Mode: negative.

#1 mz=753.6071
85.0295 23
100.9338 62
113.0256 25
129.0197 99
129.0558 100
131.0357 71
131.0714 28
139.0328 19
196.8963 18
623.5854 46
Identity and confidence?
Unassigned. The spectrum may be mixed. It comes off at 1036 s. Energy setting: 30.

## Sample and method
Sample origin: Caenorhabditis elegans
MS platform: Thermo Orbitrap ID-X Tribrid
Time: day 1 adult
Medium: NGM plates with OP50, 51 mM NaCl
Method: negative mode lipidomics, C18
Genotype: wild type
Material: whole worms (day 1 adults)
Sample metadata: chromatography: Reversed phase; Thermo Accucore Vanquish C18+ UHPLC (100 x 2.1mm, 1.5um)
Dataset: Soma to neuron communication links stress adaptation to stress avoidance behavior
